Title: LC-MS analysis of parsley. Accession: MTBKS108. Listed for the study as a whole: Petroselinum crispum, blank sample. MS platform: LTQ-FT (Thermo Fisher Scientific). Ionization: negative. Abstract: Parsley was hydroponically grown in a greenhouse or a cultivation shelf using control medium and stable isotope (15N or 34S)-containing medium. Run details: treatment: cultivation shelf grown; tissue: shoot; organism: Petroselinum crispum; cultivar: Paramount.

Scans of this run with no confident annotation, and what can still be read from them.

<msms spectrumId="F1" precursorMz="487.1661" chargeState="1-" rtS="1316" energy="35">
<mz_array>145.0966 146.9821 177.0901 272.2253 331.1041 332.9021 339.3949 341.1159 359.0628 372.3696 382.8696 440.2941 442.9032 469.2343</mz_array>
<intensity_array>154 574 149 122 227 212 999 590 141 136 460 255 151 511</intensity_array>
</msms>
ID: Ion formula probably C18H31O15-. A better scan would help confirm this. Much of the strong signal is not assigned to this ion.

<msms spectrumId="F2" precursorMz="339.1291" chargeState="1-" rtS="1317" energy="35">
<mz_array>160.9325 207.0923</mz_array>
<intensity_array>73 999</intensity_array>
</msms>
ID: Ion formula C13H23O10-; adduct and structure open. A better scan would help confirm this. Much of the strong signal is not assigned to this ion.

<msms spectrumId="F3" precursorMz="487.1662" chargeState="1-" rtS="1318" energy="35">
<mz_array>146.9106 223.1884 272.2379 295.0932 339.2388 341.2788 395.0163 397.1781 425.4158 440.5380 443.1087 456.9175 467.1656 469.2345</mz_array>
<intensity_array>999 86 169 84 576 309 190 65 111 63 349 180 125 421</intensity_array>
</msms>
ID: Ion formula probably C18H31O15-. A better scan would help confirm this. Much of the strong signal is not assigned to this ion.

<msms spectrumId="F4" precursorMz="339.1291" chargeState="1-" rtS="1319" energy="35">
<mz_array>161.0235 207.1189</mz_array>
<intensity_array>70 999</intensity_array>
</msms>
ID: Ion formula C13H23O10-; adduct and structure open. A better scan would help confirm this. Much of the strong signal is not assigned to this ion.

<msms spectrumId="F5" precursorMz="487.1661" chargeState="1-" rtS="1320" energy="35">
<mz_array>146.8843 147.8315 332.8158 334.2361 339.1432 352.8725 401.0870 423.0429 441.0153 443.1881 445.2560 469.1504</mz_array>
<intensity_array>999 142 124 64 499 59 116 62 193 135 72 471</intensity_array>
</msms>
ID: Ion formula probably C18H31O15-. A better scan would help confirm this. Much of the strong signal is not assigned to this ion.

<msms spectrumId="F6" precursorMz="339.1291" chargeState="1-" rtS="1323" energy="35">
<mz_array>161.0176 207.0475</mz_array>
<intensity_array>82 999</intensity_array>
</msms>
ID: Ion formula C13H23O10-; adduct and structure open. A better scan would help confirm this. Much of the strong signal is not assigned to this ion.

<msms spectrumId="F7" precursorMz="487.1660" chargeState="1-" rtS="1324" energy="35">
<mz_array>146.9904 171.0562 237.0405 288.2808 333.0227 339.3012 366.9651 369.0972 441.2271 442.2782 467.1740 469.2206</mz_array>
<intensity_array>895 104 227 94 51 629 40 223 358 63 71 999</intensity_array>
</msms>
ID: Ion formula probably C18H31O15-. A better scan would help confirm this. Much of the strong signal is not assigned to this ion.

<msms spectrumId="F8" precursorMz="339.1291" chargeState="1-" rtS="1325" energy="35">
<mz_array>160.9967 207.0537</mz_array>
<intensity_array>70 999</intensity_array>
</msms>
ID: Ion formula C13H23O10-; adduct and structure open. A better scan would help confirm this. Much of the strong signal is not assigned to this ion.

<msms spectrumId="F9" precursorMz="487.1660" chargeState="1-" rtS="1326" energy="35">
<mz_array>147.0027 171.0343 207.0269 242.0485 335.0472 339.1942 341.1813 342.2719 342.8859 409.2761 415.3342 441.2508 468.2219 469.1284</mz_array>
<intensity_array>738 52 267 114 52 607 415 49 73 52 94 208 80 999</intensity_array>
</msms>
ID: Ion formula probably C18H31O15-. A better scan would help confirm this. Much of the strong signal is not assigned to this ion.

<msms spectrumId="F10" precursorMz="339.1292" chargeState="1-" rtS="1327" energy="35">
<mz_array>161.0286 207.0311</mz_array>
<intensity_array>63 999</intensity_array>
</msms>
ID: Ion formula C13H23O10-; adduct and structure open. A better scan would help confirm this.

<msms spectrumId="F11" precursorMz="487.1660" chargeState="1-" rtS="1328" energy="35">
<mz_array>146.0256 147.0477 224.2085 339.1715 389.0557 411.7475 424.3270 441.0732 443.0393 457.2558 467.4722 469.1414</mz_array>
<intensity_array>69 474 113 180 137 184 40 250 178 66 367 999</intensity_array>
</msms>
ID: Ion formula probably C18H31O15-. A better scan would help confirm this. Much of the strong signal is not assigned to this ion.

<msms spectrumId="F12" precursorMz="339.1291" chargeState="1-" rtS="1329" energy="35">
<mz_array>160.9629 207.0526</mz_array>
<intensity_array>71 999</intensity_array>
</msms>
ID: Ion formula C13H23O10-; adduct and structure open. A better scan would help confirm this.

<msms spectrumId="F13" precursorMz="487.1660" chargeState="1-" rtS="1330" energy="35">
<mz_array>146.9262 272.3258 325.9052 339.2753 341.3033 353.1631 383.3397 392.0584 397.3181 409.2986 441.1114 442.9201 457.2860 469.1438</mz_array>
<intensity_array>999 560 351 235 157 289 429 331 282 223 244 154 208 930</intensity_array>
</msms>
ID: Ion formula probably C18H31O15-. A better scan would help confirm this. Much of the strong signal is not assigned to this ion.

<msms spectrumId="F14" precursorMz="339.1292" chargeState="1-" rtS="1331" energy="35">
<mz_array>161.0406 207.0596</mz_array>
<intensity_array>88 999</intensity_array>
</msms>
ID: Ion formula C13H23O10-; adduct and structure open. A better scan would help confirm this. Much of the strong signal is not assigned to this ion.

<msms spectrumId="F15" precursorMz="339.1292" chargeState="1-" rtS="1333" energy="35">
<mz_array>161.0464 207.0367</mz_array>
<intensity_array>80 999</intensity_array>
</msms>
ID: Ion formula C13H23O10-; adduct and structure open. A better scan would help confirm this.
